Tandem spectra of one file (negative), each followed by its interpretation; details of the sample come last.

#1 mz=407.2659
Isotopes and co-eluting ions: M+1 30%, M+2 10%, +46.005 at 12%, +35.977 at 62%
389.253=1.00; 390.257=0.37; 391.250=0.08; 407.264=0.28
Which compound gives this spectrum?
Ion formula C20H39O8-; adduct and structure open. A better scan would help confirm this. It comes off at 546 s.
Peak assignments: 407.264 precursor | 389.253 C20H37O7-

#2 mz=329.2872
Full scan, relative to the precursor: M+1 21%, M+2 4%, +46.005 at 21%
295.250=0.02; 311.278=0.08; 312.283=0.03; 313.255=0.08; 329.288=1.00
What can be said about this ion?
Tentative composition C20H41OS-. A better scan would help confirm this. It comes off at 547 s.

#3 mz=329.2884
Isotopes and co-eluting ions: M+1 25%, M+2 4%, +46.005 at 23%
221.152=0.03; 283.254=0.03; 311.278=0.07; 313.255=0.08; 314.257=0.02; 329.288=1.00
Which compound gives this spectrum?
Tentative composition C20H41OS-. A better scan would help confirm this. It comes off at 550 s.

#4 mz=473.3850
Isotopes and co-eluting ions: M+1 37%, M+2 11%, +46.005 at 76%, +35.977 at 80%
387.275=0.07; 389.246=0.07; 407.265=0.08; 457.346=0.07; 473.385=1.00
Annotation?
Tentative composition C27H53O6-. It comes off at 552 s.

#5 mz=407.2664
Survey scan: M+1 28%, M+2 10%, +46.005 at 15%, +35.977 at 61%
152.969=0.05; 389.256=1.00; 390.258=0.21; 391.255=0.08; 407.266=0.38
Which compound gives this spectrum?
Ion formula C20H39O8-; adduct and structure open. A better scan would help confirm this. It comes off at 553 s.
Peak assignments: 407.266 precursor | 389.256 C20H37O7-

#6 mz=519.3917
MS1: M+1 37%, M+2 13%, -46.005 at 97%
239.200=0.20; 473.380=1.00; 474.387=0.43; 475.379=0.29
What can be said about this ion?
Tentative composition C28H55O8-. A better scan would help confirm this. It comes off at 558 s.

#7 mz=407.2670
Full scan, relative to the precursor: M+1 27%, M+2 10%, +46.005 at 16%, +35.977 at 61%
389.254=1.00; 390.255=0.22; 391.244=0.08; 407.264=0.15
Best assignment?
Tentative composition C20H39O8-. A better scan would help confirm this. It comes off at 558 s.
Peak assignments: 407.264 precursor | 389.254 C20H37O7-

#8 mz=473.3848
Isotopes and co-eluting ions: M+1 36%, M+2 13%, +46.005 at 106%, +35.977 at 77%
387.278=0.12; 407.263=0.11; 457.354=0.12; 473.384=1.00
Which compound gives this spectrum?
Tentative composition C27H53O6-. This ion alone may not settle the call. It comes off at 561 s.

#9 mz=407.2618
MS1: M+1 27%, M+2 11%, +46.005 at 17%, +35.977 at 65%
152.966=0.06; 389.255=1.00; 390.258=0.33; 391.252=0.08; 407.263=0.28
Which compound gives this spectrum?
Tentative composition C24H39O3S-. A better scan would help confirm this. It comes off at 563 s.

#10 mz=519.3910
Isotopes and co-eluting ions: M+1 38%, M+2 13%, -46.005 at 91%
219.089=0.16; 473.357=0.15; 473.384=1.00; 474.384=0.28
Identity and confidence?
Tentative composition C28H55O8-. A better scan would help confirm this. It comes off at 563 s.
Peak assignments: 473.384 C27H53O6-

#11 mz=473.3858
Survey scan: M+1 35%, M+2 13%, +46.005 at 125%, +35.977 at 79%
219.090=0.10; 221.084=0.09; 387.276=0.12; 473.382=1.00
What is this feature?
Tentative composition C27H53O6-. This ion alone may not settle the call. It comes off at 570 s.

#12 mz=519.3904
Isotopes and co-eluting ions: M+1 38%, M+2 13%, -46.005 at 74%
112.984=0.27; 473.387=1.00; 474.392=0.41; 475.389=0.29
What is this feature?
Tentative composition C28H55O8-. It comes off at 573 s.
Peak assignments: 473.387 C27H53O6-

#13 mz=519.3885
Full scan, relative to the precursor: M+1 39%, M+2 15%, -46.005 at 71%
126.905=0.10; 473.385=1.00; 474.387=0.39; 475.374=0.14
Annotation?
Ion formula C28H55O8-; adduct and structure open. A better scan would help confirm this. It comes off at 578 s.
Peak assignments: 473.385 C27H53O6-

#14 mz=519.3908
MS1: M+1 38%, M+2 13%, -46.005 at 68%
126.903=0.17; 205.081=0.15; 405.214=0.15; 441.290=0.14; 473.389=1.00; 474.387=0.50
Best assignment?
Ion formula C28H55O8-; adduct and structure open. A better scan would help confirm this. Much of the strong signal is not assigned to this ion. It comes off at 580 s.

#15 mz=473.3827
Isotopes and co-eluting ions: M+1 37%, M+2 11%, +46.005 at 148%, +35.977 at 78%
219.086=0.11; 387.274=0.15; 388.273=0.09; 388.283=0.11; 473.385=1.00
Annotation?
Tentative composition C27H53O6-. This ion alone may not settle the call. It comes off at 581 s.
Peak assignments: 473.385 precursor | 387.274 C21H39O6-

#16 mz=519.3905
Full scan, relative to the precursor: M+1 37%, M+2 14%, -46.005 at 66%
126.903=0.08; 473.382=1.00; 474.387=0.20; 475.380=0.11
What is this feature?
Ion formula C28H55O8-; adduct and structure open. A better scan would help confirm this. It comes off at 585 s.

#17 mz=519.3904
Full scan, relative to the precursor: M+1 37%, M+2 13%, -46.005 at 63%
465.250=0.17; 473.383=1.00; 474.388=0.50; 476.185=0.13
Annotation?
Ion formula C28H55O8-; adduct and structure open. A better scan would help confirm this. It comes off at 589 s.
Peak assignments: 473.383 C27H53O6-

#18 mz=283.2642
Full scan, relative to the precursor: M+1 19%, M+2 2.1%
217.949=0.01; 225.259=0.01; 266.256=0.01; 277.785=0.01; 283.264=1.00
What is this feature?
Ion formula C18H35O2-; adduct and structure open. It comes off at 594 s.

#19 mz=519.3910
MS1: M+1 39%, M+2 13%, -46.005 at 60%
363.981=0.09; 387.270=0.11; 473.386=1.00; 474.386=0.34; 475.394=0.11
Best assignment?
Tentative composition C28H55O8-. A better scan would help confirm this. It comes off at 596 s.
Peak assignments: 473.386 C27H53O6-

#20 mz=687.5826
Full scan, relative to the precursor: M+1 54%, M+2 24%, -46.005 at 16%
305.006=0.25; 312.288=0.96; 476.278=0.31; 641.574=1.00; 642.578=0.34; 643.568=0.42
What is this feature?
Reads as inorganic or metal-containing ion. It comes off at 597 s.

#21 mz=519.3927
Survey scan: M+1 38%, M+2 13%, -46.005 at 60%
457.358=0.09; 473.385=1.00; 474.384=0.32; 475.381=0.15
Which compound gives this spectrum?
Ion formula C28H55O8-; adduct and structure open. A better scan would help confirm this. It comes off at 598 s.
Peak assignments: 473.385 C27H53O6-

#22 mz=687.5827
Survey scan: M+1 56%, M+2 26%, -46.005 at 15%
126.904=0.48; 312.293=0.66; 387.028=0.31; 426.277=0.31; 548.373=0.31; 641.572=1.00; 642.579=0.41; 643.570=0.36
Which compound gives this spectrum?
Reads as inorganic or metal-containing ion. A better scan would help confirm this. It comes off at 599 s.

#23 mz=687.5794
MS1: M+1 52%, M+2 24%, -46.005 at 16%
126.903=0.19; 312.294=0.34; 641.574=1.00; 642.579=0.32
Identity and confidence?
Tentative composition C40H79O8-. A better scan would help confirm this. It comes off at 601 s.
Peak assignments: 641.574 C39H77O6-

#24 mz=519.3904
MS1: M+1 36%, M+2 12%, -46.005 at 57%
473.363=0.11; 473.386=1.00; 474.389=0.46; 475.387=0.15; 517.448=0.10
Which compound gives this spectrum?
Ion formula C28H55O8-; adduct and structure open. A better scan would help confirm this. It comes off at 603 s.
Peak assignments: 473.386 C27H53O6-

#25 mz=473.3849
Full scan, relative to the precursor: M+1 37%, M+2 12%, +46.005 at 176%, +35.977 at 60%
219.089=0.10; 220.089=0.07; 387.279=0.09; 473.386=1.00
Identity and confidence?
Tentative composition C27H53O6-. This ion alone may not settle the call. It comes off at 603 s.

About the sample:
Mass spectrometer: Bruker timsTOF
Run type: blank
Dataset: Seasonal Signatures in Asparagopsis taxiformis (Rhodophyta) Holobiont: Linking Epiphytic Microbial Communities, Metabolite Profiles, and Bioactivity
